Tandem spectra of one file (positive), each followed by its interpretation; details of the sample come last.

{"id": "F1", "precursor_mz": 502.3235, "z": "1+", "Mz": [129.1023,147.0766,185.1286,187.1078,199.1443,200.0918,201.1234,215.1030,215.1391,229.1548,243.1344,260.1608,285.1453,303.2392,314.1709,318.2022,319.2339,502.3243], "rel_int": [23,14,20,10,8,20,27,15,12,20,18,12,8,74,11,20,9,100], "label": ["C6H13N2O+","C5H11N2O3+","C9H17N2O2+","C8H15N2O3+","C10H19N2O2+","C9H14NO4+","C9H17N2O3+","C9H15N2O4+","C10H19N2O3+","C11H21N2O3+","C11H19N2O4+","C11H22N3O4+","C13H21N2O5+","C14H31N4O3+","C14H24N3O5+","C14H28N3O5+","C14H31N4O4+","precursor"]}
-> C23H44N5O7+; most likely C23H43N5O7 as [M+H]+. No structure assigned. RT 115 s.

{"id": "F2", "precursor_mz": 401.2855, "z": "1+", "Mz": [112.0870,116.0707,157.1086,183.1494,185.1650,186.1683,187.1078,189.1234,213.1599,214.1633,225.1712,229.1549,242.1978,270.1925,271.1766,288.2032,384.2608,401.2875], "rel_int": [3,3,6,3,36,3,2,28,32,3,7,7,3,6,5,14,13,100], "label": ["C5H10N3+","C5H10NO2+","C6H13N4O+","C10H19N2O+","C10H21N2O+","","C8H15N2O3+","C8H17N2O3+","C11H21N2O2+","","C11H21N4O+","C11H21N2O3+","C11H24N5O+","C12H24N5O2+","C12H23N4O3+","C12H26N5O3+","C18H34N5O4+","precursor"]}
-> [M+H]+ of C18H36N6O4; a weak lead is Arg-Ile-Leu, CCC(C)C(NC(=O)C(N)CCCN=C(N)N)C(=O)NC(CC(C)C)C(=O)O or something close to it. RT 116 s.

{"id": "F3", "precursor_mz": 531.3501, "z": "1+", "Mz": [114.0915,129.1023,157.0974,185.1286,187.1078,201.1235,213.1235,227.1392,229.1186,262.0937,263.0973,267.1340,272.1243,305.2184,319.2343,347.2292,385.2447,531.3505], "rel_int": [12,19,14,25,31,76,75,33,14,21,17,19,20,11,29,48,40,100], "label": ["C6H12NO+","C6H13N2O+","C7H13N2O2+","C9H17N2O2+","C8H15N2O3+","C9H17N2O3+","C10H17N2O3+","C11H19N2O3+","C10H17N2O4+","C11H12N5O3+","","C13H19N2O4+","C11H18N3O5+","C13H29N4O4+","C14H31N4O4+","C15H31N4O5+","C18H33N4O5+","precursor"]}
-> C24H47N6O7+; most likely C24H46N6O7 as [M+H]+. No structure assigned. A better scan would help confirm this. RT 116 s.

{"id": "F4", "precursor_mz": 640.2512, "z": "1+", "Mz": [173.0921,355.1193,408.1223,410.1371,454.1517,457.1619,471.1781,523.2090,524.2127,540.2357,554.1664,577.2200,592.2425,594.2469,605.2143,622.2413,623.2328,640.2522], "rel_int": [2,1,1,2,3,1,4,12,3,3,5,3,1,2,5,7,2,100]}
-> Precursor loses H2O to 622.2413, H2O + NH3 to 605.2143, CH2O2 to 594.2469. Small ions: 173.0921 C7H13N2O3+. Tentative formulas, best first: C33H34N7O7+ (score 0.22, explains 96%). RT 120 s.

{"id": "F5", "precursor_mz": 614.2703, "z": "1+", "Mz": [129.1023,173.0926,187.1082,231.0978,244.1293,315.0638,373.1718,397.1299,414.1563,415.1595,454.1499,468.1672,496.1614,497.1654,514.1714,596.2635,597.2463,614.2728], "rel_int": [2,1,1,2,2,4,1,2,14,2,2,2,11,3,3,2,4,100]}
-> Tentative formulas, best first: C30H38F2N7O3S+ (score 0.62, explains 100%); C31H40N3O10+ (score 0.36, explains 91%). Under C30H38F2N7O3S+: peaks explained: 597.2463 C30H35F2N6O3S+, 596.2635 C30H36F2N7O2S+, 514.1714 C25H26F2N5O3S+, 496.1614 C25H24F2N5O2S+, 454.1499 C23H22F2N5OS+, 397.1299 C21H19F2N4S+, 244.1293 C8H20F2N3OS+, 187.1082 C8H15N2O3+, 173.0926 C7H13N2O3+, 129.1023 C6H13N2O+. RT 121 s.

{"id": "F6", "precursor_mz": 346.1974, "z": "1+", "Mz": [118.0864,127.0867,132.1020,142.0863,143.1180,156.0656,169.0973,170.0813,183.1129,187.1078,188.1113,198.1126,201.1235,215.1029,229.1185,233.1133,244.1181,247.1290], "rel_int": [3,3,14,4,3,5,17,2,6,100,5,3,38,33,14,5,4,19], "label": ["","","C6H14NO2+","","","C7H10NO3+","C8H13N2O2+","","C9H15N2O2+","C8H15N2O3+","","","C9H17N2O3+","C9H15N2O4+","C10H17N2O4+","C9H17N2O5+","C11H18NO5+","C10H19N2O5+"]}
-> [M+H]+ of C15H27N3O6; a weak lead is Ile-Asp-Val, CCC(C)C(N)C(=O)NC(CC(=O)O)C(=O)NC(C(=O)O)C(C)C or something close to it. RT 122 s.

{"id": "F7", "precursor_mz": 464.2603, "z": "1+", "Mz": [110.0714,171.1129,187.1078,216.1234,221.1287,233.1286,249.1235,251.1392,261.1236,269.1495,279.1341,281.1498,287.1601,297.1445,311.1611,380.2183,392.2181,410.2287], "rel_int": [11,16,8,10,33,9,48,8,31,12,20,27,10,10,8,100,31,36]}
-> Precursor loses 3 H2O to 410.2287. Small ions: 171.1129 C8H15N2O2+, 110.0714 C5H8N3+. RT 123 s.

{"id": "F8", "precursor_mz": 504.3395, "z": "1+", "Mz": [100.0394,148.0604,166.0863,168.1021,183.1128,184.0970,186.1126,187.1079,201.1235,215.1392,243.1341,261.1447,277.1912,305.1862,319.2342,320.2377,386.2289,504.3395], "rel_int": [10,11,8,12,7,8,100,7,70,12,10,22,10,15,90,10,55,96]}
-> Small ions: 100.0394 C4H6NO2+. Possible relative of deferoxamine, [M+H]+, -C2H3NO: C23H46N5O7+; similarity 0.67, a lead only. RT 125 s.

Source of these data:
Instrument: Q Exactive
Preparation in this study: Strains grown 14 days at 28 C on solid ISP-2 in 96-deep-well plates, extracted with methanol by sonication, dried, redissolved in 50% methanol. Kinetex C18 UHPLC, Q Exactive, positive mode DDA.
This injection: run type: pooled QC; method: C18 reversed phase, positive mode DDA, Q Exactive
Study: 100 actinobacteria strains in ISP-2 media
